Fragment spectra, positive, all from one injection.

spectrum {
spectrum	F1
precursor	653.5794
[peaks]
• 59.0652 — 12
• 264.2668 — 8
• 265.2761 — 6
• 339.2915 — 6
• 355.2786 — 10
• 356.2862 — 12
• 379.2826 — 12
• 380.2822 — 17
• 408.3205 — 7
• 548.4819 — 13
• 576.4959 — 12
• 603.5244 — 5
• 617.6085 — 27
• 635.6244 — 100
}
Ion formula probably C39H77N2O5+. This ion alone may not settle the call. Eluted at 481 s.

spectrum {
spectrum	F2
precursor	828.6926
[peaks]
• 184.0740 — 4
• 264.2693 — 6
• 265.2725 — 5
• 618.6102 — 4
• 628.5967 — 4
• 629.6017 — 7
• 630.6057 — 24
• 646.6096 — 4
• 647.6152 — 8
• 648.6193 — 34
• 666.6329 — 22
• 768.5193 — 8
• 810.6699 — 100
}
The ion is C48H94NO9+. This scan alone may not settle the call. Eluted at 461 s.

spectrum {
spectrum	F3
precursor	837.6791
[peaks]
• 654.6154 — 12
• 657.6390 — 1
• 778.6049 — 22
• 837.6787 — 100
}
Ion C47H95N2NaO6P+, likely [M+Na]+ of C47H95N2O6P; structure open. Eluted at 494 s.
Peaks:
778.6049 C44H86NNaO6P+ loss of C3H9N
837.6787 C47H95N2NaO6P+ precursor

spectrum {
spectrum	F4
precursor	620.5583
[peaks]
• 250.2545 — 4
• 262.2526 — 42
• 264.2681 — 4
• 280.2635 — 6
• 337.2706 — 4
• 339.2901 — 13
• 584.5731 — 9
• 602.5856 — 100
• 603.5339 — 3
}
The ion is C39H74NO4+. Eluted at 485 s.

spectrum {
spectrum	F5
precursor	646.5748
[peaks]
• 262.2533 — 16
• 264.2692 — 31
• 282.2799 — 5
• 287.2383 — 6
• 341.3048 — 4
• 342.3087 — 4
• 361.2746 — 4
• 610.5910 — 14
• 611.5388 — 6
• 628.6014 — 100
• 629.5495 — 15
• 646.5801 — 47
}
The ion is C41H76NO4+. Much of the strong signal is not assigned to this ion. Eluted at 486 s.

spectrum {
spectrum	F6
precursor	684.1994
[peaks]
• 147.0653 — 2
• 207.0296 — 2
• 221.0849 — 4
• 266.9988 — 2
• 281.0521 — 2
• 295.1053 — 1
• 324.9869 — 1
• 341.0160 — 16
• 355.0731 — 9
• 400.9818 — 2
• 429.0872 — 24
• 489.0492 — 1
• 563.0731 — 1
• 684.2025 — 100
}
Likely siloxane background ion. Eluted at 484 s.

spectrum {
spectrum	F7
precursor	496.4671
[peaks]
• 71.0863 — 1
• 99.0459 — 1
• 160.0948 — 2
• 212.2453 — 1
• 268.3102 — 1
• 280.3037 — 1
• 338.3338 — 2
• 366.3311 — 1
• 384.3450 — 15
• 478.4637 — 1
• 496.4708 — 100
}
Formula candidates: C31H62NO3+, score 0.29. Eluted at 475 s.

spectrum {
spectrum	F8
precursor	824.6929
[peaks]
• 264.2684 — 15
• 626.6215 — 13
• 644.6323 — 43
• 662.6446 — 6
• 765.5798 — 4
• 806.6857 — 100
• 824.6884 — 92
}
Precursor loses H2O to 806.6857, C6H12O6 to 644.6323. Eluted at 489 s.

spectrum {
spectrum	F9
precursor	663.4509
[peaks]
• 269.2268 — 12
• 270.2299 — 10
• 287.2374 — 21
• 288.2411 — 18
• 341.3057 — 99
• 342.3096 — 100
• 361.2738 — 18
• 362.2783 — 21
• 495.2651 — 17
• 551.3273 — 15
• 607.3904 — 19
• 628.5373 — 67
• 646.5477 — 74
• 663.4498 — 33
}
Ion formula probably C42H64O4P+. Eluted at 486 s.

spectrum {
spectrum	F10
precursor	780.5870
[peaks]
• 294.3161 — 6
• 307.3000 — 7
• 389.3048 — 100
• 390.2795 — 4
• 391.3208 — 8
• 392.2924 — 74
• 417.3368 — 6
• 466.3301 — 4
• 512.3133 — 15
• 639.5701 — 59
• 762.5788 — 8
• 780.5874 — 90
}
Tentatively the lipid PE O-40:5 (C45H82NO7P, [M+H]+). Eluted at 456 s.
Peaks:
294.3161 C20H40N+
307.3000 C21H39O+
389.3048 C25H41O3+
391.3208 C25H43O3+
417.3368 C27H45O3+
466.3301 C23H49NO6P+
512.3133 C27H47NO6P+
639.5701 C43H75O3+
762.5788 C45H81NO6P+ loss of H2O
780.5874 C45H83NO7P+ precursor

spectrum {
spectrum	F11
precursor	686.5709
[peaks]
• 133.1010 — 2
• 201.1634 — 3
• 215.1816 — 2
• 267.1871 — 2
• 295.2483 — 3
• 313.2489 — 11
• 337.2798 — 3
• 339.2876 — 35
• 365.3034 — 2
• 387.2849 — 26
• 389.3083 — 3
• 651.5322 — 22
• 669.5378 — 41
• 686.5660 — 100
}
The ion is C43H76NO5+. Eluted at 460 s.

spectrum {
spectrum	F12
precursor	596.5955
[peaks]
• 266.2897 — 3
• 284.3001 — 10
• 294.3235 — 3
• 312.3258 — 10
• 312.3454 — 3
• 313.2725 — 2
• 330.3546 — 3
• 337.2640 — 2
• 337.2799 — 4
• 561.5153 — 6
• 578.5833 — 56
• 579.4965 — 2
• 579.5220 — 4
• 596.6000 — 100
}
Ion formula probably C38H78NO3+. This ion alone may not settle the call. Eluted at 491 s.
Peaks:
312.3258 C20H42NO+
578.5833 C38H76NO2+ loss of H2O
596.6000 C38H78NO3+ precursor

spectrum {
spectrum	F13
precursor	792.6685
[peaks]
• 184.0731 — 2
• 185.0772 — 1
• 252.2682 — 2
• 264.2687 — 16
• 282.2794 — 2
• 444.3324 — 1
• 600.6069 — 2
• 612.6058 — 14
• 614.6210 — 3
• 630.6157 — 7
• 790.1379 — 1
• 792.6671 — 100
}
Tentatively the lipid HexCer 42:2;O2 (C48H91NO8, [M+H-H2O]+). Eluted at 471 s.
Peaks:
252.2682 C17H34N+
264.2687 C18H34N+
282.2794 C18H36NO+
600.6069 C41H78NO+
612.6058 C42H78NO+
614.6210 C42H80NO+
630.6157 C42H80NO2+
792.6671 C48H90NO7+ precursor

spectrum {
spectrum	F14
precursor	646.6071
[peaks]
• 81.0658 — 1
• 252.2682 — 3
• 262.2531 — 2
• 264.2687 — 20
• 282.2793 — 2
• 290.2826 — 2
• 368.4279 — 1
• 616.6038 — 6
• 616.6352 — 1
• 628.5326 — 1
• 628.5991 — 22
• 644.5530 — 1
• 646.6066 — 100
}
Formula candidates: C42H80NO3+, score 0.89. Top candidate: [M+H]+ of C42H79NO3. Assuming C42H80NO3+: main product ions: 628.5991 C42H78NO2+, 616.6038 C41H78NO2+, 368.4279 C25H54N+, 290.2826 C20H36N+, 282.2793 C18H36NO+, 264.2687 C18H34N+, 262.2531 C18H32N+, 252.2682 C17H34N+. Precursor loses H2O to 628.5991. Eluted at 467 s.

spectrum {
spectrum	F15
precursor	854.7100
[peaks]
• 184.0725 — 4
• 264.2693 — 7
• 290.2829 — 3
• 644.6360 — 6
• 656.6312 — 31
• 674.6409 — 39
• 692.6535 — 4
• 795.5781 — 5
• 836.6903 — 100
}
The ion is C50H96NO9+. Eluted at 494 s.

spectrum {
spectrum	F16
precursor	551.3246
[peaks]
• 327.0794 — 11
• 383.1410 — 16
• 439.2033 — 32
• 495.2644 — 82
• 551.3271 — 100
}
Ion C34H48O4P+, likely [M+H]+ of C34H47O4P; structure open. Eluted at 457 s.
Peaks:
327.0794 C18H16O4P+
383.1410 C22H24O4P+
439.2033 C26H32O4P+
495.2644 C30H40O4P+ loss of C4H8
551.3271 C34H48O4P+ precursor
Possible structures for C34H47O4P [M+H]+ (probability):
28% bis(2,4-ditert-butylphenyl) phenyl phosphate, CC(C)(C)c1ccc(OP(=O)(Oc2ccccc2)Oc2ccc(C(C)(C)C)cc2C(C)(C)C)c(C(C)(C)C)c1
3% CC(C)(C)c1ccc(OP(=O)(Oc2ccc(C(C)(C)C)cc2)Oc2ccc(C(C)(C)C)cc2C(C)(C)C)cc1 (in silico)
69% not listed

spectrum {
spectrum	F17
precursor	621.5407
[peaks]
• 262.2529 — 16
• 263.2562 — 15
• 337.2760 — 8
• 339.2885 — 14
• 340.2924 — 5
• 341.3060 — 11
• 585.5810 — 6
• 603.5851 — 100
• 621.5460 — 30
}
Ion formula probably C39H73O5+. Much of the strong signal is not assigned to this ion. Eluted at 486 s.

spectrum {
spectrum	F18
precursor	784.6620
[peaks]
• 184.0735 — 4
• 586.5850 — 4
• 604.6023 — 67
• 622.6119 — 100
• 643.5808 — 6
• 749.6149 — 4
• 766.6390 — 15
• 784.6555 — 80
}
Precursor loses C6H10O5 to 622.6119, C6H12O6 to 604.6023. Eluted at 456 s.

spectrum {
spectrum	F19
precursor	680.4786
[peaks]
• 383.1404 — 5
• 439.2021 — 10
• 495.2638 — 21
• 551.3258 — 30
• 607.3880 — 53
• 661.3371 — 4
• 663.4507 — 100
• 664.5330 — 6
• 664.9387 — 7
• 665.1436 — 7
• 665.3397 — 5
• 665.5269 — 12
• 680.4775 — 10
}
Likely Tris(2,4-di-tert-butylphenyl)phosphate, CC(C)(C)c1ccc(OP(=O)(Oc2ccc(C(C)(C)C)cc2C(C)(C)C)Oc2ccc(C(C)(C)C)cc2C(C)(C)C)c(C(C)(C)C)c1 (C42H63O4P, [M+NH4]+). Likely class: Organic phosphoric acids and derivatives. Eluted at 453 s.
Peaks:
383.1404 C22H24O4P+
439.2021 C26H32O4P+
495.2638 C30H40O4P+
551.3258 C34H48O4P+
607.3880 C38H56O4P+ loss of C4H11N
663.4507 C42H64O4P+ loss of NH3
680.4775 C42H67NO4P+ precursor
Possible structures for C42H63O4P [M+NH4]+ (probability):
72% Tris(2,4-di-tert-butylphenyl)phosphate, CC(C)(C)c1ccc(OP(=O)(Oc2ccc(C(C)(C)C)cc2C(C)(C)C)Oc2ccc(C(C)(C)C)cc2C(C)(C)C)c(C(C)(C)C)c1
4% tris(3,5-ditert-butylphenyl) phosphate, CC(C)(C)c1cc(OP(=O)(Oc2cc(C(C)(C)C)cc(C(C)(C)C)c2)Oc2cc(C(C)(C)C)cc(C(C)(C)C)c2)cc(C(C)(C)C)c1
24% not listed

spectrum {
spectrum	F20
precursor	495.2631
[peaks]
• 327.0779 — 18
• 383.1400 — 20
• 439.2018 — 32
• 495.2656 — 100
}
Tentatively tris(4-tert-butylphenyl) phosphate, CC(C)(C)c1ccc(OP(=O)(Oc2ccc(C(C)(C)C)cc2)Oc2ccc(C(C)(C)C)cc2)cc1 (C30H39O4P, [M+H]+). Eluted at 457 s.
Peaks:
327.0779 C18H16O4P+
383.1400 C22H24O4P+
439.2018 C26H32O4P+ loss of C4H8
495.2656 C30H40O4P+ precursor
Possible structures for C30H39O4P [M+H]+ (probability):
52% tris(4-tert-butylphenyl) phosphate, CC(C)(C)c1ccc(OP(=O)(Oc2ccc(C(C)(C)C)cc2)Oc2ccc(C(C)(C)C)cc2)cc1
9% Tris(tert-butylphenyl) phosphate, CC(C)(C)c1ccccc1OP(=O)(Oc1ccccc1C(C)(C)C)Oc1ccccc1C(C)(C)C
6% tris[4-(2-methylpropyl)phenyl] phosphate, CC(C)Cc1ccc(OP(=O)(Oc2ccc(CC(C)C)cc2)Oc2ccc(CC(C)C)cc2)cc1
33% not listed

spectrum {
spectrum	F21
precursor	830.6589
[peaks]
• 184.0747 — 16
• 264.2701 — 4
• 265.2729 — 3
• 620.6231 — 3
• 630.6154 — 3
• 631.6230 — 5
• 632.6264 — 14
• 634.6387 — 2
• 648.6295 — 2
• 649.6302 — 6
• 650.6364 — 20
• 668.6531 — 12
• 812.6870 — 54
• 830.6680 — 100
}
The ion is C47H93NO8P+. Likely class: Glycerophospholipids. This scan alone may not settle the call. Eluted at 489 s.
Peaks:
264.2701 C18H34N+
631.6230 C46H79+
648.6295 C42H82NO3+
649.6302 C46H81O+
668.6531 C42H86NO4+
830.6680 C47H93NO8P+ precursor

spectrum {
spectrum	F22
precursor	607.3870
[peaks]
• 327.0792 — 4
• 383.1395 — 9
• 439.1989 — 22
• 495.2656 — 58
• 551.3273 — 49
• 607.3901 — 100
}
Ion C38H56O4P+, likely [M+H]+ of C38H55O4P; structure open. Eluted at 457 s.
Peaks:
383.1395 C22H24O4P+
495.2656 C30H40O4P+
551.3273 C34H48O4P+ loss of C4H8
607.3901 C38H56O4P+ precursor
Possible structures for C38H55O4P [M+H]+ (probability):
16% CC(C)(C)c1ccc(OP(=O)(Oc2ccc(C(C)(C)C)cc2C(C)(C)C)Oc2ccc(C(C)(C)C)cc2C(C)(C)C)cc1 (in silico)
4% (2-tert-butylphenyl) bis(2,4-ditert-butylphenyl) phosphate, CC(C)(C)c1ccc(OP(=O)(Oc2ccccc2C(C)(C)C)Oc2ccc(C(C)(C)C)cc2C(C)(C)C)c(C(C)(C)C)c1
80% not listed

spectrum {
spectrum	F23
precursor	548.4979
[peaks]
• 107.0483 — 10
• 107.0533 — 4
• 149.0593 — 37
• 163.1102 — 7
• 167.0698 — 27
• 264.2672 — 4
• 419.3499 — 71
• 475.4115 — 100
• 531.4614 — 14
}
[M+NH4]+ of C35H62O3; probably Irganox 1076, CCCCCCCCCCCCCCCCCCOC(=O)CCc1cc(C(C)(C)C)c(O)c(C(C)(C)C)c1 or a near isomer. Eluted at 491 s.
Peaks:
107.0483 C7H7O+
149.0593 C9H9O2+
167.0698 C9H11O3+
264.2672 C18H34N+
419.3499 C27H47O3+
475.4115 C31H55O3+ loss of C4H11N
Possible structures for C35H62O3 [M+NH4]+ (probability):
76% Irganox 1076, CCCCCCCCCCCCCCCCCCOC(=O)CCc1cc(C(C)(C)C)c(O)c(C(C)(C)C)c1
3% octadecyl 3-(2,3-ditert-butyl-4-hydroxyphenyl)propanoate, CCCCCCCCCCCCCCCCCCOC(=O)CCc1ccc(O)c(C(C)(C)C)c1C(C)(C)C
21% not listed

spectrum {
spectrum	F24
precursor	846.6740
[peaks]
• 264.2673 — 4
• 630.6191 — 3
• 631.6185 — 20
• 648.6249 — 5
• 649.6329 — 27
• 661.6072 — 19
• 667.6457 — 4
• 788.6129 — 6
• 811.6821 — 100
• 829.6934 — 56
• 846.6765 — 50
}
The ion is C49H93NNaO8+. This ion alone may not settle the call. Eluted at 489 s.

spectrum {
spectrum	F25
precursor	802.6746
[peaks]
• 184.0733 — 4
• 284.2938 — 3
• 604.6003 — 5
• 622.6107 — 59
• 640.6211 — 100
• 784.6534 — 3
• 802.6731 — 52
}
Probably HexCer 40:0;O3, C46H91NO9, as [M+H]+. Eluted at 473 s.
Peaks:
604.6003 C40H78NO2+
622.6107 C40H80NO3+
640.6211 C40H82NO4+
802.6731 C46H92NO9+ precursor

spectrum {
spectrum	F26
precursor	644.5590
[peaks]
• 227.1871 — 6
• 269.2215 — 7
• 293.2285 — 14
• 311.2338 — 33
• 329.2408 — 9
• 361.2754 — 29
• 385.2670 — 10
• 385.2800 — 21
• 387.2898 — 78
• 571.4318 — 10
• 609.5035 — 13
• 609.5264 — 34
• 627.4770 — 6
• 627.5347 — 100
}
Ion formula probably C41H74NO4+. Eluted at 478 s.
Peaks:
293.2285 C22H29+
361.2754 C23H37O3+
387.2898 C25H39O3+
609.5264 C41H69O3+ loss of H2O + NH3
627.5347 C41H71O4+ loss of NH3

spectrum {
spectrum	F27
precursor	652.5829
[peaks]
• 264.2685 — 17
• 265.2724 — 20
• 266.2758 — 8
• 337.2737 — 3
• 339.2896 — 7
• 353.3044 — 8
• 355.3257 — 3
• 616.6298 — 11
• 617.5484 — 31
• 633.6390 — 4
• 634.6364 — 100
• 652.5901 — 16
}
The ion is C40H78NO5+. This scan alone may not settle the call. Much of the strong signal is not assigned to this ion. Eluted at 498 s.

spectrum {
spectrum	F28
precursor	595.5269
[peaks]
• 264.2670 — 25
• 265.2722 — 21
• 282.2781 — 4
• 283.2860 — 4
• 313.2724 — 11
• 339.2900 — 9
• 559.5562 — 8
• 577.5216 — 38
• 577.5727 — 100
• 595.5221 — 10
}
Ion formula probably C37H71O5+. Much of the strong signal is not assigned to this ion. Eluted at 480 s.

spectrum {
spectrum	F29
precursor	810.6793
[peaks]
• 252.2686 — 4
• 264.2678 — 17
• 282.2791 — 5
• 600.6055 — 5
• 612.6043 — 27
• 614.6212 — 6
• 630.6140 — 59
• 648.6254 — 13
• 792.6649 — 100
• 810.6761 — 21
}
The ion is C48H92NO8+. Likely class: Sphingolipids. Eluted at 473 s.
Peaks:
264.2678 C18H34N+
282.2791 C18H36NO+
600.6055 C41H78NO+
614.6212 C42H80NO+
630.6140 C42H80NO2+
648.6254 C42H82NO3+
810.6761 C48H92NO8+ precursor

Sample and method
Organism: Mus musculus
This injection: treatment: high-fat diet plus streptozotocin; material: dorsal root ganglia; time: 16 weeks of age; strain: C57BL/6
Dataset: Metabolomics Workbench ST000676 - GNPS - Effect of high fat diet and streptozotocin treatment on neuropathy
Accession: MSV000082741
